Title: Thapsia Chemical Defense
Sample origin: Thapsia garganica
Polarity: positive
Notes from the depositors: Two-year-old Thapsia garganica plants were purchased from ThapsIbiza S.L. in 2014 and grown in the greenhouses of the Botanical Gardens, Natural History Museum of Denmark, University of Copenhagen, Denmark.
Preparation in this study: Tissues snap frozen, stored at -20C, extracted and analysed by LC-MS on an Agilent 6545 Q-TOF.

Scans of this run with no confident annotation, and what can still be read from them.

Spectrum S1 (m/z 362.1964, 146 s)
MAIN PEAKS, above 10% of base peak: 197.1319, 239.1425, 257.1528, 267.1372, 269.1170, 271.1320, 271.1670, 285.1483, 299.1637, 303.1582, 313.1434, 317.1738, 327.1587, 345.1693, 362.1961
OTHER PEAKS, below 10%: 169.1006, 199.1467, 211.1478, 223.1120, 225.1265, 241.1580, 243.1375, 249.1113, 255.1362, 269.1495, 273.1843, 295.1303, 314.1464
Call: Reads as calcium adduct ion (CaC16H34O6+). Estimated probability 0.81.

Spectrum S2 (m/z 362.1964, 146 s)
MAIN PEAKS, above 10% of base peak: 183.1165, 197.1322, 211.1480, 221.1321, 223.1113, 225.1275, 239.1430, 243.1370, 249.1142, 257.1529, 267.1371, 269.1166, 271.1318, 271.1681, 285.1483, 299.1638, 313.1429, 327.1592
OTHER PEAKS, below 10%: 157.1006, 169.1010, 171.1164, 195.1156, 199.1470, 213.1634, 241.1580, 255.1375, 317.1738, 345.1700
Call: Reads as calcium adduct ion (CaC16H34O6+). Estimated probability 0.77.

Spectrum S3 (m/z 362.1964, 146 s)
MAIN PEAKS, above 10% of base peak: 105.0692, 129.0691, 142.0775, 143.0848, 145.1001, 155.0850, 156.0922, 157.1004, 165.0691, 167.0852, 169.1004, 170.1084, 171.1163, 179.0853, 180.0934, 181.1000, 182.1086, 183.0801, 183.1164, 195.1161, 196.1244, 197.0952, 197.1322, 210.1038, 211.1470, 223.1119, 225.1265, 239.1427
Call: Reads as calcium adduct ion (CaC16H34O6+). Estimated probability 0.69.

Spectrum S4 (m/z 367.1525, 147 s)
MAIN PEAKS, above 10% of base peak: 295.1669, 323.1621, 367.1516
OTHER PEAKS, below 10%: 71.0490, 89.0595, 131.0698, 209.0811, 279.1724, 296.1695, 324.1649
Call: Mass differences fit CO2 to 323.1621. Peaks explained: 323.1621 C19H24NaO3+, 131.0698 C6H11O3+, 71.0490 C4H7O+. Best ion formula, uncertain: C20H24NaO5+. Estimated probability 0.53.

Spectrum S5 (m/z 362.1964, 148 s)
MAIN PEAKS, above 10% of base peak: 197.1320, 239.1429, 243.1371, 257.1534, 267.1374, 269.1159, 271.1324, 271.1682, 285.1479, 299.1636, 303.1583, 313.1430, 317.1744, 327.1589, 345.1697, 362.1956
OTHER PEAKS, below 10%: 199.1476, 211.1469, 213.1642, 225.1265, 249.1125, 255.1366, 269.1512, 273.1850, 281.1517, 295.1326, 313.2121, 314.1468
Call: Reads as calcium adduct ion (CaC16H34O6+). Estimated probability 0.81.

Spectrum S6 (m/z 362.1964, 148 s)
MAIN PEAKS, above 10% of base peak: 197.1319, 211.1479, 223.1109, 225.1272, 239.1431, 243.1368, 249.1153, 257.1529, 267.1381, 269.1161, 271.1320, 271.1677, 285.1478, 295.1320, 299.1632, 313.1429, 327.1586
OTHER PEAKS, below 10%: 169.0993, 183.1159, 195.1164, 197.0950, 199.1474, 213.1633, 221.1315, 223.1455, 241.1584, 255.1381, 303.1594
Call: Reads as calcium adduct ion (CaC16H34O6+). Estimated probability 0.77.

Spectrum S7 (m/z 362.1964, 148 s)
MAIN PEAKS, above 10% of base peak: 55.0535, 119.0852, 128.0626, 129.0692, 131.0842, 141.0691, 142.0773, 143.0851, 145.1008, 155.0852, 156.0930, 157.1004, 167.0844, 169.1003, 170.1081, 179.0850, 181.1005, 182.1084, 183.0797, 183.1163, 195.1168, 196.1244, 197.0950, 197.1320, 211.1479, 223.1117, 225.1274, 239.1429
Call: Reads as calcium adduct ion (CaC16H34O6+). Estimated probability 0.69.

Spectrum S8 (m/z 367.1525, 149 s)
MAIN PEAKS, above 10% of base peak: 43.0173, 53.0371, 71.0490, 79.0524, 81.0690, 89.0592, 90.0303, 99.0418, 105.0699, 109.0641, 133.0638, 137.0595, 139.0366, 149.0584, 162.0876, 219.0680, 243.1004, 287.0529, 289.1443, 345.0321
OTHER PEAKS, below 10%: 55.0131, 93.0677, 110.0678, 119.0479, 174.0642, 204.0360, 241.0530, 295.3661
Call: Best ion formula, uncertain: C20H24NaO5+. This scan alone may not settle the call. Estimated probability 0.73.

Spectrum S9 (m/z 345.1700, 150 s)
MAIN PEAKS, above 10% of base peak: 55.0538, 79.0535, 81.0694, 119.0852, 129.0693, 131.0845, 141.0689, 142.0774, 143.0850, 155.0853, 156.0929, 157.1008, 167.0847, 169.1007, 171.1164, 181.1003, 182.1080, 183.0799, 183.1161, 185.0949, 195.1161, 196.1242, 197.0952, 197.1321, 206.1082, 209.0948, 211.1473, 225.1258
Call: Reads as calcium adduct ion (CaC17H27N3O2+). Estimated probability 0.65.

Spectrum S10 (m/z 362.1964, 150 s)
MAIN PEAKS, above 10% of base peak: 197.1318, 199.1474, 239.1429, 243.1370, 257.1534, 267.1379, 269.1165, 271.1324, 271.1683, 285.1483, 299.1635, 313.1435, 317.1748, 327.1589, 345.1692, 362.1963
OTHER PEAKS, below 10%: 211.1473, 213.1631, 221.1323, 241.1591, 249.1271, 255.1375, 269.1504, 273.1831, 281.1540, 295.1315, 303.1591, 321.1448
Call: Reads as calcium adduct ion (CaC16H34O6+). Estimated probability 0.81.

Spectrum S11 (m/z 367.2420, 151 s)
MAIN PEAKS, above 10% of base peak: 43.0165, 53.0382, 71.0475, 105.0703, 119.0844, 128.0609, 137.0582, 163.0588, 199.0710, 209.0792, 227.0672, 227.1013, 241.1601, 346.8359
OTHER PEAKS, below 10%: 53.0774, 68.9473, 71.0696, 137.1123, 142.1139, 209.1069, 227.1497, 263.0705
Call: Small ions: 119.0844 C9H11+, 105.0703 C8H9+, 53.0382 C4H5+. No formula scored well. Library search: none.

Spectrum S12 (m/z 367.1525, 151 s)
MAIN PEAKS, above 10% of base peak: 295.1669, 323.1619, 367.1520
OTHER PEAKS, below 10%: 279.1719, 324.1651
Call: Mass differences fit CO2 to 323.1619. Fragments: 323.1619 C19H24NaO3+, 279.1719 C18H24NaO+. Best ion formula, uncertain: C20H24NaO5+. Estimated probability 0.53.

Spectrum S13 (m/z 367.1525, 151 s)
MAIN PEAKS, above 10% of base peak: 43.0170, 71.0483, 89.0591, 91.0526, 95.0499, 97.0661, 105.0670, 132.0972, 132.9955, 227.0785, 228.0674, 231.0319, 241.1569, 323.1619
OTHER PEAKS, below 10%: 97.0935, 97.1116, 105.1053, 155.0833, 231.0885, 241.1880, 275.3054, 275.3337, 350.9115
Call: Mass differences fit CO2 to 323.1619. Best ion formula, uncertain: C20H24NaO5+. This scan alone may not settle the call. Estimated probability 0.78.

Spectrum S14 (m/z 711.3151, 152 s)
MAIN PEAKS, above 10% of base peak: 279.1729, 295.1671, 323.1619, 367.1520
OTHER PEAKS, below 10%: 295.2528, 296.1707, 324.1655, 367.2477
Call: Best ion formula, uncertain: C40H48NaO10+. Estimated probability 0.57.

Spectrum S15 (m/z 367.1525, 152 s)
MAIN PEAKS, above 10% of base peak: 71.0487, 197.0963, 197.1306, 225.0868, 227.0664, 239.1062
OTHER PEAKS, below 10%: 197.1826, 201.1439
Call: Best ion formula, uncertain: C20H24NaO5+. This scan alone may not settle the call. Estimated probability 0.76.
